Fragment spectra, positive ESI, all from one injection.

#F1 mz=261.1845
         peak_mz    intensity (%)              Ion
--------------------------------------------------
        116.0524                2
        163.1122                3 C11H15O+ loss of C6H10O
        173.0009                1
        187.1124                1 C13H15O+ loss of C4H10O
        205.1226               11 C13H17O2+ loss of C4H8
        219.1741                3 C15H23O+ loss of C2H2O
        261.1847              100 C17H25O2+ precursor
ID: Ion C17H25O2+, likely [M+H]+ of C17H24O2; structure open. (p = 0.70). Observed at 0.1 min.
Ranked candidates for C17H24O2 [M+H]+: 11% butyl (E)-3-(4-butylphenyl)prop-2-enoate, CCCCOC(=O)C=Cc1ccc(CCCC)cc1; 89% not listed

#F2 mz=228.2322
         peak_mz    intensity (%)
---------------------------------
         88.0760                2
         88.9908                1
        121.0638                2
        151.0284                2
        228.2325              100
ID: Ion C14H30NO+, likely [M+H]+ of C14H29NO; structure open. Observed at 0.3 min.

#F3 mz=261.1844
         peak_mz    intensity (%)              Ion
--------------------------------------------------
        123.0269                1
        163.1122                2 C11H15O+ loss of C6H10O
        205.1230               11 C13H17O2+ loss of C4H8
        244.8218                2
        261.1847              100 C17H25O2+ precursor
ID: Ion C17H25O2+, likely [M+H]+ of C17H24O2; structure open. (p = 0.71). Observed at 0.4 min.

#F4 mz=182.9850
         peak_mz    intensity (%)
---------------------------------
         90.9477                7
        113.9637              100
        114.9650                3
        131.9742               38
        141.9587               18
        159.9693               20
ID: Reads as inorganic or metal-containing ion. (p = 0.80). Observed at 0.5 min.

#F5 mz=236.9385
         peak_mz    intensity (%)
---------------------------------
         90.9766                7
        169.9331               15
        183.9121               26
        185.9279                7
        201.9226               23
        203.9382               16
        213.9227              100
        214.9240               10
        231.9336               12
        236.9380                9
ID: Reads as inorganic or metal-containing ion. (p = 0.80). Observed at 0.5 min.

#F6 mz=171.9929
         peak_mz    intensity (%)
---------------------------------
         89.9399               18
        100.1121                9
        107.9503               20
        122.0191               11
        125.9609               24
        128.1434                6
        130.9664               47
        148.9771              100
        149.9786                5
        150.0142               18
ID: Reads as inorganic or metal-containing ion. (p = 0.80). Observed at 0.5 min.

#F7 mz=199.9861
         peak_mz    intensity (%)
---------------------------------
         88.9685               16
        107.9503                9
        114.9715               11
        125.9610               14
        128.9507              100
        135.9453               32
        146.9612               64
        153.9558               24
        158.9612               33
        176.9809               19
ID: Reads as inorganic or metal-containing ion. (p = 0.80). Observed at 0.5 min.

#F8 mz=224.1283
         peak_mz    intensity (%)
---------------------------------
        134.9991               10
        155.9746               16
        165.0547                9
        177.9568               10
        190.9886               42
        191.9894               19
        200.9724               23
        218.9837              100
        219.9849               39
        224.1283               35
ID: Ion formula C12H18NO3+; adduct and structure open. A better scan would help confirm this. Much of the strong signal is not assigned to this ion. Observed at 0.5 min.

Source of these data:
Source given for the study: environmental samples
Instrument: Q Exactive
Preparation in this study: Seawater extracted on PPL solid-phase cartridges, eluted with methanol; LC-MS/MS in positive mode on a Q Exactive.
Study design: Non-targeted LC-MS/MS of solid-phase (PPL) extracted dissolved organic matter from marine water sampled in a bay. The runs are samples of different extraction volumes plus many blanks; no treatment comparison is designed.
Method: positive mode
Extract: PPL solid-phase extraction
Material: seawater dissolved organic matter
Dataset: Marine DOM Hawaii K-Bay Survey
Keywords: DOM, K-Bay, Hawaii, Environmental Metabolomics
